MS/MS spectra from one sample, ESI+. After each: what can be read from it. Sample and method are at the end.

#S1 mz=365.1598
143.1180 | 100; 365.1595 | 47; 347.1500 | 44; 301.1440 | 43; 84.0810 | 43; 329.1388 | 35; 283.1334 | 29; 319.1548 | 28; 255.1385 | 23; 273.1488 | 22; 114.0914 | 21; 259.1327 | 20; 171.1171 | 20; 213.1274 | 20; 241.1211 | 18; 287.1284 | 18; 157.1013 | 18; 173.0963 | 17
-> Ranked ion formulas (unconfirmed): C16H27N2NaO4P+ (score 0.32, explains 100%). Mass differences fit H2O to 347.1500, 2 H2O to 329.1388, CH2O2 to 319.1548, CH2O2 + H2O to 301.1440. Low-mass fragments fit 171.1171 C13H15+, 157.1013 C12H13+, 143.1180 C7H15N2O+, 114.0914 C6H12NO+, 84.0810 C5H10N+. Retention 5.3 min.

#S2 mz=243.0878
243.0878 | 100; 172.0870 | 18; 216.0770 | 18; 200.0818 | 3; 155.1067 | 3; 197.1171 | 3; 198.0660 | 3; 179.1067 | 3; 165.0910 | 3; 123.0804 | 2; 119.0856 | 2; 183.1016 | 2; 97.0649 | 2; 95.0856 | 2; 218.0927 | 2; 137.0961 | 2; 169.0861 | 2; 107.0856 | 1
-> [M+H]+ of C12H10N4O2; probably lumichrome, Cc1cc2nc3[nH]c(=O)[nH]c(=O)c3nc2cc1C or a near isomer. Class: Pteridines and derivatives. Retention 5.3 min.
Peaks:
  119.0856 C9H11+
  172.0870 C10H10N3+ loss of C2HNO2
  198.0660 C11H8N3O+ loss of CH3NO
  200.0818 C11H10N3O+ loss of HNCO
  216.0770 C11H10N3O2+ loss of HCN
  243.0878 precursor

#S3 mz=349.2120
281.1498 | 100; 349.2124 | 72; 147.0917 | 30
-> Best ion formula, uncertain: C19H29N2O4+. Retention 5.3 min.
Peaks:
  147.0917 C9H11N2+
  281.1498 C14H21N2O4+ loss of C5H8
  349.2124 precursor

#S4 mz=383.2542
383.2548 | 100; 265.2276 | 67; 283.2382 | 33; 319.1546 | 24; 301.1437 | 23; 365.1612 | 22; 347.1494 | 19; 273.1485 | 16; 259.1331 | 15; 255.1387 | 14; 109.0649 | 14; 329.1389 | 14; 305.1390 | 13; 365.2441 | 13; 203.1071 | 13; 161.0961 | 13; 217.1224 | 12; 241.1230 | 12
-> Ion C20H35N2O5+, likely [M+H]+ of C20H34N2O5; structure open. This scan alone may not settle the call. Retention 5.4 min.
Peaks:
  109.0649 C7H9O+
  161.0961 C11H13O+
  203.1071 C13H15O2+
  255.1387 C17H19O2+
  265.2276 C16H29N2O+
  273.1485 C17H21O3+
  283.2382 C16H31N2O2+
  365.2441 C20H33N2O4+ loss of H2O
  383.2548 precursor

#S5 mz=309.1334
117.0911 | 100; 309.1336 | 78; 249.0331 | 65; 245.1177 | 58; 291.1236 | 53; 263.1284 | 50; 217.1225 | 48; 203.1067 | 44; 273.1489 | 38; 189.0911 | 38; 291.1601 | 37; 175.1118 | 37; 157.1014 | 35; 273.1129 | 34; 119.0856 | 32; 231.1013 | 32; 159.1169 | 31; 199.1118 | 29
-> Ion C16H21O6+, likely [M+H]+ of C16H20O6; structure open. Retention 5.5 min.
Peaks:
  117.0911 C6H13O2+
  119.0856 C9H11+
  157.1014 C12H13+
  175.1118 C12H15O+
  189.0911 C12H13O2+
  199.1118 C14H15O+
  203.1067 C13H15O2+
  217.1225 C14H17O2+ loss of C2H4O4
  231.1013 C14H15O3+ loss of C2H6O3
  245.1177 C15H17O3+ loss of CH2O2 + H2O
  263.1284 C15H19O4+ loss of CH2O2
  273.1129 C16H17O4+ loss of 2 H2O
  291.1236 C16H19O5+ loss of H2O
  309.1336 precursor

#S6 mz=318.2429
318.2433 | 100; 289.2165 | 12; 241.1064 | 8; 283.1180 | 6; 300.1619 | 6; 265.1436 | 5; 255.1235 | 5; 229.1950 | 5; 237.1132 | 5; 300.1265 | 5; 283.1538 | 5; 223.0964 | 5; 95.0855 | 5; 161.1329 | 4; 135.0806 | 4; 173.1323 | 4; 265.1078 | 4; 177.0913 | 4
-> Best ion formula, uncertain: C20H32NO2+. Retention 5.5 min.
Peaks:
  95.0855 C7H11+
  161.1329 C12H17+
  173.1323 C13H17+
  177.0913 C11H13O2+
  229.1950 C17H25+ loss of C3H7NO2
  289.2165 C19H29O2+ loss of CH3N
  318.2433 precursor

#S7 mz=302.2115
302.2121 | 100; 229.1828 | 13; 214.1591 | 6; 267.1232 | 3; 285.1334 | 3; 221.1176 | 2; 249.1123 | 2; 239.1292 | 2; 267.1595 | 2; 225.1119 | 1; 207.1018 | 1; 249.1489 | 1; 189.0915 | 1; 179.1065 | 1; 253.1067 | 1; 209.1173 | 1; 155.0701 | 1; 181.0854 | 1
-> Ranked ion formulas (unconfirmed): C19H28NO2+ (score 0.43, explains 36%). Retention 5.5 min.

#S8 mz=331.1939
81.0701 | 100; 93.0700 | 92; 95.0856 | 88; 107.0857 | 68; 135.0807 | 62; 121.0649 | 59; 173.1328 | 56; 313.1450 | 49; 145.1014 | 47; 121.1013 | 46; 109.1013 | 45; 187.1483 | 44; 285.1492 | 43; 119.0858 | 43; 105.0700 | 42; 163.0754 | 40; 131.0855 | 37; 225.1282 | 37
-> Ranked ion formulas (unconfirmed): C17H31O4S+ (score 0.45, explains 86%); C20H28ClN2+ (score 0.21, explains 82%). Low-mass fragments fit 173.1328 C13H17+, 131.0855 C10H11+, 121.0649 C8H9O+, 119.0858 C9H11+, 109.1013 C8H13+, 107.0857 C8H11+, 105.0700 C8H9+, 95.0856 C7H11+, 93.0700 C7H9+, 81.0701 C6H9+. Retention 5.5 min.

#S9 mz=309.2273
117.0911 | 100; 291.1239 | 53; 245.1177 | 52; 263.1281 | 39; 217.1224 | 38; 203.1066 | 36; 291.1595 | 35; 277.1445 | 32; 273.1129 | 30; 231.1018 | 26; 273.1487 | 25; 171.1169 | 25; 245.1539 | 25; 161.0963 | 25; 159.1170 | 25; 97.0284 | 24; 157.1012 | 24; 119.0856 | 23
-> Ion C15H33O6+, likely [M+H]+ of C15H32O6; structure open. Some main peaks are unassigned, so the spectrum may be mixed. Retention 5.5 min.

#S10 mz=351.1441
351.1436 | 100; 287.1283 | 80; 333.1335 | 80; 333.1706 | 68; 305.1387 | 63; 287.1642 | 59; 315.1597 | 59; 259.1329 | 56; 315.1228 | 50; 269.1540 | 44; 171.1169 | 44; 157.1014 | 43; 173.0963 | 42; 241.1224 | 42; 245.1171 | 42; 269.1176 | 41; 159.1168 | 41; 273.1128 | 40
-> Ion C18H23O7+, likely [M+H]+ of C18H22O7; structure open. Retention 5.5 min.
Peaks:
  157.1014 C12H13+
  171.1169 C13H15+
  173.0963 C12H13O+
  241.1224 C16H17O2+
  245.1171 C15H17O3+
  259.1329 C16H19O3+ loss of C2H4O4
  269.1176 C17H17O3+ loss of CH6O4
  273.1128 C16H17O4+ loss of C2H6O3
  287.1283 C17H19O4+ loss of CH2O2 + H2O
  305.1387 C17H21O5+ loss of CH2O2
  315.1228 C18H19O5+ loss of 2 H2O
  333.1335 C18H21O6+ loss of H2O
  351.1436 precursor

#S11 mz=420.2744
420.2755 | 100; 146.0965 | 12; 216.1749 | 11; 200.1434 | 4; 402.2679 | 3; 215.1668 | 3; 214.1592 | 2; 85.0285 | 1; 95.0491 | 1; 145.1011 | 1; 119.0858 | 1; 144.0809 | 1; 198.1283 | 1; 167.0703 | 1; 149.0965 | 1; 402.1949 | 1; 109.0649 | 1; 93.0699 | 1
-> Ion C24H38NO5+, likely [M+H]+ of C24H37NO5; structure open. Retention 5.5 min.
Peaks:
  85.0285 C4H5O2+
  93.0699 C7H9+
  95.0491 C6H7O+
  109.0649 C7H9O+
  119.0858 C9H11+
  144.0809 C10H10N+
  146.0965 C10H12N+
  149.0965 C10H13O+
  167.0703 C9H11O3+
  198.1283 C14H16N+
  200.1434 C14H18N+
  214.1592 C15H20N+
  215.1668 C15H21N+•
  216.1749 C15H22N+
  420.2755 precursor

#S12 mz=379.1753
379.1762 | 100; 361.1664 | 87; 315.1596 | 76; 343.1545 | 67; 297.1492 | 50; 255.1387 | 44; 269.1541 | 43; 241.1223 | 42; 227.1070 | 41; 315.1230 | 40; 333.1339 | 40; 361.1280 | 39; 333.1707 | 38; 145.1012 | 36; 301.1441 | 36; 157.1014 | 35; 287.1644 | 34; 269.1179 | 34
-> Ion C20H27O7+, likely [M+H]+ of C20H26O7; structure open. Retention 5.5 min.
Peaks:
  157.1014 C12H13+
  227.1070 C15H15O2+
  241.1223 C16H17O2+
  255.1387 C17H19O2+
  269.1179 C17H17O3+
  269.1541 C18H21O2+
  287.1644 C18H23O3+ loss of C2H4O4
  297.1492 C19H21O3+ loss of CH6O4
  301.1441 C18H21O4+ loss of C2H6O3
  315.1230 C18H19O5+ loss of C2H8O2
  315.1596 C19H23O4+ loss of CH2O2 + H2O
  333.1339 C18H21O6+ loss of C2H6O
  333.1707 C19H25O5+ loss of CH2O2
  343.1545 C20H23O5+ loss of 2 H2O
  379.1762 precursor

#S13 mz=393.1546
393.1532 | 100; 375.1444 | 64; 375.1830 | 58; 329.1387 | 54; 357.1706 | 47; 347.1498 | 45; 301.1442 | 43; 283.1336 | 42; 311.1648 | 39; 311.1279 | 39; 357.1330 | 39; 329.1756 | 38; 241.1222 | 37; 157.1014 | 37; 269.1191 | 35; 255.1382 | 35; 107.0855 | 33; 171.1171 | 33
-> Ion C20H25O8+, likely [M+H]+ of C20H24O8; structure open. Retention 5.6 min.
Peaks:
  107.0855 C8H11+
  157.1014 C12H13+
  171.1171 C13H15+
  241.1222 C16H17O2+
  255.1382 C17H19O2+
  283.1336 C18H19O3+
  301.1442 C18H21O4+ loss of C2H4O4
  311.1279 C19H19O4+ loss of CH6O4
  329.1387 C19H21O5+ loss of CH2O2 + H2O
  347.1498 C19H23O6+ loss of CH2O2
  357.1330 C20H21O6+ loss of 2 H2O
  375.1444 C20H23O7+ loss of H2O
  393.1532 precursor

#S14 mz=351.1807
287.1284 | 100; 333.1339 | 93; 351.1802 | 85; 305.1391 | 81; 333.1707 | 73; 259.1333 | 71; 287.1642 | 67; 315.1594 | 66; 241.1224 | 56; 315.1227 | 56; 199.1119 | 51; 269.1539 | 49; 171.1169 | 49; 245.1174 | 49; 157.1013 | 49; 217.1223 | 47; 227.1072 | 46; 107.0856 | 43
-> Ion C19H27O6+, likely [M+H]+ of C19H26O6; structure open. Retention 5.7 min.
Peaks:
  107.0856 C8H11+
  157.1013 C12H13+
  171.1169 C13H15+
  199.1119 C14H15O+
  217.1223 C14H17O2+
  241.1224 C16H17O2+
  245.1174 C15H17O3+
  259.1333 C16H19O3+ loss of C3H8O3
  269.1539 C18H21O2+ loss of CH6O4
  287.1284 C17H19O4+ loss of C2H8O2
  287.1642 C18H23O3+ loss of CH2O2 + H2O
  305.1391 C17H21O5+ loss of C2H6O
  315.1594 C19H23O4+ loss of 2 H2O
  333.1707 C19H25O5+ loss of H2O
  351.1802 precursor

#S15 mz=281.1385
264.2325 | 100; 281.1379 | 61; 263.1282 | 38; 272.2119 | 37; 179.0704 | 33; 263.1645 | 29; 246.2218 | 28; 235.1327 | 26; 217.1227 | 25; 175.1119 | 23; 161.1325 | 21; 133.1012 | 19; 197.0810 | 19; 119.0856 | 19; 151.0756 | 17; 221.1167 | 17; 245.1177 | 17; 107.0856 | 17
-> Ion C15H21O5+, likely [M+H]+ of C15H20O5; structure open. Retention 5.7 min.
Peaks:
  107.0856 C8H11+
  119.0856 C9H11+
  151.0756 C9H11O2+
  161.1325 C12H17+
  175.1119 C12H15O+
  179.0704 C10H11O3+
  197.0810 C10H13O4+ loss of C5H8O
  217.1227 C14H17O2+ loss of CH2O2 + H2O
  221.1167 C13H17O3+ loss of C2H4O2
  235.1327 C14H19O3+ loss of CH2O2
  245.1177 C15H17O3+ loss of 2 H2O
  263.1282 C15H19O4+ loss of H2O
  281.1379 precursor

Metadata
Source given for the study: environmental samples
Instrument: Q Exactive
Extract: solid phase extraction (PPL), methanol
Material: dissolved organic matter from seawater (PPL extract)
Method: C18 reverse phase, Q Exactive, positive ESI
Project: Lab ETNP 2017 and 2018
Keywords: DOM, marine metabolomes
